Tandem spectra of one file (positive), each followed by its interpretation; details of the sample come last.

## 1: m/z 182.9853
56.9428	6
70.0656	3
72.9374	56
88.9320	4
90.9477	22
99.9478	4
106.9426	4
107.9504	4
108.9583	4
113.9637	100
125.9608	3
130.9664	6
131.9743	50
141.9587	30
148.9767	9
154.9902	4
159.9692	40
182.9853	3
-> Reads as inorganic or metal-containing ion. (p = 0.80). It comes off at 1.2 min.

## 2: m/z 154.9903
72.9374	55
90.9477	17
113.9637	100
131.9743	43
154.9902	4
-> Reads as inorganic or metal-containing ion. (p = 0.80). It comes off at 1.2 min.

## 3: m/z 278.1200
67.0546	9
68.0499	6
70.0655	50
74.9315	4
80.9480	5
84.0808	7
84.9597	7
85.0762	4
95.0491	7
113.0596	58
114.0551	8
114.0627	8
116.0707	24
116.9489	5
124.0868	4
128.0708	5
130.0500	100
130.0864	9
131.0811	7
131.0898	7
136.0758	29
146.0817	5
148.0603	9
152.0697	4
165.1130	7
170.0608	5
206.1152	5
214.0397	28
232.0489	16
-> Fragments with one fitting formula: 136.0758 C8H10NO+, 131.0811 C5H11N2O2+, 128.0708 C6H10NO2+, 116.0707 C5H10NO2+, 114.0551 C5H8NO2+, 113.0596 C6H9O2+, 95.0491 C6H7O+, 84.0808 C5H10N+, 70.0655 C4H8N+, 68.0499 C4H6N+, 67.0546 C5H7+. Commonly read as 136.0758 (tyrosine immonium), 70.0655 (proline immonium), though other structures fit. It comes off at 1.2 min.

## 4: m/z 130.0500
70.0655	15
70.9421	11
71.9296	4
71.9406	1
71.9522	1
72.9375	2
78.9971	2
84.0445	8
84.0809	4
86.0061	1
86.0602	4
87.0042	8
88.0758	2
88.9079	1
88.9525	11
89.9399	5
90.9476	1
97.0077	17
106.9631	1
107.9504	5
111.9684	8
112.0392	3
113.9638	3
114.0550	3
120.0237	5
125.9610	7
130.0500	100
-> Ion formula C5H8NO3+; adduct and structure open. A better scan would help confirm this. It comes off at 1.3 min.

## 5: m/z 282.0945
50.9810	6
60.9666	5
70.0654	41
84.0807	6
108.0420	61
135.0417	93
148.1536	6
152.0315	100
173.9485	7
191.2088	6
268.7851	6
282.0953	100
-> Best ion formula, uncertain: C11H17NNaO6+. (p = 0.66). It comes off at 1.3 min.
Annotated peaks: 70.0654: C4H8N+ | 84.0807: C5H10N+ | 108.0420: C4H7NNaO+ | 135.0417: C6H8NaO2+ | 152.0315: C5H7NNaO3+ | 282.0953: C11H17NNaO6+ precursor

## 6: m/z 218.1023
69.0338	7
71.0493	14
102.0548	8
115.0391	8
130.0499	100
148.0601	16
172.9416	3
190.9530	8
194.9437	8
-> [M+H]+ of C9H15NO5; a weak lead is 2-(butanoylamino)pentanedioic acid, CCCC(=O)NC(CCC(=O)O)C(=O)O or something close to it. (p = 0.60). It comes off at 1.3 min.
Annotated peaks: 69.0338: C4H5O+ | 71.0493: C4H7O+ | 102.0548: C4H8NO2+ | 115.0391: C5H7O3+ | 130.0499: C5H8NO3+ | 148.0601: C5H10NO4+
Candidates for C9H15NO5 [M+H]+, with the chance of each: 2-(butanoylamino)pentanedioic acid, CCCC(=O)NC(CCC(=O)O)C(=O)O: 48% | not listed: 52%

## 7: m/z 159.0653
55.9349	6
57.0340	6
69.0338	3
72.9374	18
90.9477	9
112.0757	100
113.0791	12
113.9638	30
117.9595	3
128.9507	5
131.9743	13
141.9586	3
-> Best ion formula, uncertain: C7H11O4+. This spectrum alone may not be enough to confirm it. Some main peaks are unassigned, so the spectrum may be mixed. It comes off at 1.3 min.

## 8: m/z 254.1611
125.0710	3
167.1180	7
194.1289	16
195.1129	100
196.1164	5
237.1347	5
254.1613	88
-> [M+H]+ of C11H19N5O2; a weak lead is Verpacamide A, NC(N)=NCCCC1NC(=O)C2CCCN2C1=O or something close to it. (p = 0.60). It comes off at 1.3 min.
Annotated peaks: 167.1180: C9H15N2O+ | 194.1289: C10H16N3O+ | 195.1129: C10H15N2O2+ | 237.1347: C11H17N4O2+ | 254.1613: C11H20N5O2+ precursor
Candidates for C11H19N5O2 [M+H]+, with the chance of each: Verpacamide A, NC(N)=NCCCC1NC(=O)C2CCCN2C1=O: 60% | not listed: 40%

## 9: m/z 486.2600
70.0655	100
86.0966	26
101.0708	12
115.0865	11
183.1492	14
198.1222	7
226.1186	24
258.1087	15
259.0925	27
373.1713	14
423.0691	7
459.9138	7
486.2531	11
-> Fragments with one fitting formula: 115.0865 C5H11N2O+, 101.0708 C4H9N2O+, 86.0966 C5H12N+, 70.0655 C4H8N+. Commonly read as 86.0966 (leucine or isoleucine immonium), 70.0655 (proline immonium), though other structures fit. Candidate ion formulas, none certain: C26H36N3O6+ 0.44. It comes off at 1.4 min.

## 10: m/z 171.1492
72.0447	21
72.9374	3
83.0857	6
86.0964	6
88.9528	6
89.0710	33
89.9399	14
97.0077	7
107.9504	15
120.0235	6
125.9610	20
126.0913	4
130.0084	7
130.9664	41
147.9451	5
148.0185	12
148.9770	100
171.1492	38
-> Best ion formula, uncertain: C9H19N2O+. Some main peaks are unassigned, so the spectrum may be mixed. It comes off at 1.4 min.

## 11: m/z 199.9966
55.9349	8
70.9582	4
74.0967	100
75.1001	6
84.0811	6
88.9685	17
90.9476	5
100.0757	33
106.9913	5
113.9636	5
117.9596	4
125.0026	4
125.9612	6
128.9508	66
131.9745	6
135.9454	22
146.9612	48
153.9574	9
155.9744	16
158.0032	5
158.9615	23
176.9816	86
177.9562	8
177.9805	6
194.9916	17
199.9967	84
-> Reads as inorganic or metal-containing ion. (p = 0.80). It comes off at 1.4 min.

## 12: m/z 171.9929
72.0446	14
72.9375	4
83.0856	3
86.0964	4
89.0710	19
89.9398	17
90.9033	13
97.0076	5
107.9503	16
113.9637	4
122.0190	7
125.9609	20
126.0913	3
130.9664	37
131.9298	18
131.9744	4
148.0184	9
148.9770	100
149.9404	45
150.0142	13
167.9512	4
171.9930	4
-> Reads as inorganic or metal-containing ion. (p = 0.80). It comes off at 1.4 min.

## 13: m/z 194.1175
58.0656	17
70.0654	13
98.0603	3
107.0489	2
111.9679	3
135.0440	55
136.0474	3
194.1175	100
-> C11H16NO2+; most likely C11H16NO2 as [M]+. No structure assigned. (p = 0.87). It comes off at 1.5 min.
Annotated peaks: 58.0656: C3H8N+ | 70.0654: C4H8N+ | 98.0603: C5H8NO+ | 107.0489: C7H7O+ | 135.0440: C8H7O2+ | 194.1175: C11H16NO2+ precursor
Candidates for C11H16NO2 [M]+, with the chance of each: (4-carboxyphenyl)methyl-trimethylazanium, C[N+](C)(C)Cc1ccc(C(=O)O)cc1: 57% | (3-carboxyphenyl)methyl-trimethylazanium, C[N+](C)(C)Cc1cccc(C(=O)O)c1: 6% | not listed: 37%

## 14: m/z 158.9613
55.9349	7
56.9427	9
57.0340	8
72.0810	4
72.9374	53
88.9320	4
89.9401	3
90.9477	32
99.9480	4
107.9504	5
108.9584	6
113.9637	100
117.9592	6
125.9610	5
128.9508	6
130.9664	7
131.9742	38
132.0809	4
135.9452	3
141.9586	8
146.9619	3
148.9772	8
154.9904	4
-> Reads as inorganic or metal-containing ion. (p = 0.80). It comes off at 1.5 min.

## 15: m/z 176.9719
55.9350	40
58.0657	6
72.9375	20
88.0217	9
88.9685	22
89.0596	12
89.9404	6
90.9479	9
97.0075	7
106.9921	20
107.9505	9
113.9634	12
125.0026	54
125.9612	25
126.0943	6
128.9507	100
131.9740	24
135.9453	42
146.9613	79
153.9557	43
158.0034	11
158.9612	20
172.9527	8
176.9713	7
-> Reads as inorganic or metal-containing ion. (p = 0.80). It comes off at 1.5 min.

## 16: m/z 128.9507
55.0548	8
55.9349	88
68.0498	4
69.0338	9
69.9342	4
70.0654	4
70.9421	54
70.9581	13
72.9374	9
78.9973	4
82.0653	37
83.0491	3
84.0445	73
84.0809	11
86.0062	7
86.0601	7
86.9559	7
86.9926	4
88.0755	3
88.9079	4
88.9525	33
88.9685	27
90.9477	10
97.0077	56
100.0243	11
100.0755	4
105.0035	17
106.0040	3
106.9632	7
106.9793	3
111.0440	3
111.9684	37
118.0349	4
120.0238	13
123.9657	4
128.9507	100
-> Reads as inorganic or metal-containing ion. (p = 0.80). It comes off at 1.6 min.

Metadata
Source given for the study: food fermentation metagenome
MS platform: Q Exactive
Study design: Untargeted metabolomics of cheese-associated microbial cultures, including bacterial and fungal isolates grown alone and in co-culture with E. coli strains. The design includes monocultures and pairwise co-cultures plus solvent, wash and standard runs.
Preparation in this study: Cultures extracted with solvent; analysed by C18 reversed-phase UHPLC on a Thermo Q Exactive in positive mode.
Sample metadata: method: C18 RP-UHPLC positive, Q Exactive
Data set: cheese cultures - Jan 2018
Keywords: cheese, bacteria, fungi, untargeted
MassIVE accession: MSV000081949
